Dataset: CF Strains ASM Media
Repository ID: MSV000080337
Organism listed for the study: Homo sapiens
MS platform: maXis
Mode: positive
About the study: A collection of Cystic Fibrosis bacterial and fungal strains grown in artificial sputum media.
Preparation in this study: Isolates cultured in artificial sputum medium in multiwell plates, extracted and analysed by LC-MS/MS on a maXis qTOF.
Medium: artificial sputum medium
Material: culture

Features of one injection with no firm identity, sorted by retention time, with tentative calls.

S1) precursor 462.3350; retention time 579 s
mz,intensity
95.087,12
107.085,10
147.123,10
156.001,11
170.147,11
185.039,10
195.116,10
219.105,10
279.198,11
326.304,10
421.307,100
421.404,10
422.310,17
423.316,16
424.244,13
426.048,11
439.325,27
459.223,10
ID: Formula candidates: C31H44NO2+ (49% of fragment height). Low-mass fragments fit 147.123 C5H15N4O+, 95.087 C7H11+.

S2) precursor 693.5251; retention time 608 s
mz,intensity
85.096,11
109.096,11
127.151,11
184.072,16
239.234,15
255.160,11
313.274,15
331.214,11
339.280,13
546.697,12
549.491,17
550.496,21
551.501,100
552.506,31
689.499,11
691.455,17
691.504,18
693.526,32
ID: Ion formula probably C37H75NO8P+. The selected precursor is its M+1 isotope peak. (p = 0.74)

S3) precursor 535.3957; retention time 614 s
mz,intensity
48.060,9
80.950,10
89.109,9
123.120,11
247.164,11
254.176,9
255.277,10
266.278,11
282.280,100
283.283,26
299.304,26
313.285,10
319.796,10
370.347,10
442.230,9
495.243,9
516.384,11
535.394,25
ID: Tentatively the lipid HexCer 21:1;O2 (C27H51NO8, [M+NH4]+). A better scan would help confirm this. (p = 0.69).
Peaks:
89.109 = C4H13N2+
247.164 = C11H23N2O4+
254.176 = C14H24NO3+
282.280 = C18H36NO+
299.304 = C18H39N2O+
313.285 = C18H37N2O2+
370.347 = C26H44N+
535.394 = C27H55N2O8+ (precursor)

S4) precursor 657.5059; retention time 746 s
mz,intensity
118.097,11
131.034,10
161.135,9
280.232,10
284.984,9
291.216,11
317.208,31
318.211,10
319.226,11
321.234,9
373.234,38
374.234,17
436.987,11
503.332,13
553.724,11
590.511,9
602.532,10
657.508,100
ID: Low-mass fragments fit 118.097 C4H12N3O+.

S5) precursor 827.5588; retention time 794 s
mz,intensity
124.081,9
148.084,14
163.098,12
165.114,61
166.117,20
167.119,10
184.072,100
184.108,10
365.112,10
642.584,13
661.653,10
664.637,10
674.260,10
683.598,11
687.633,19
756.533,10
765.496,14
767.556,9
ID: Tentatively the lipid PC 36:6;O2 (C44H76NO10P, [M+NH4]+). A better scan would help confirm this. (p = 0.54).
Peaks:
184.072 = C5H15NO4P+
642.584 = C42H76NO3+
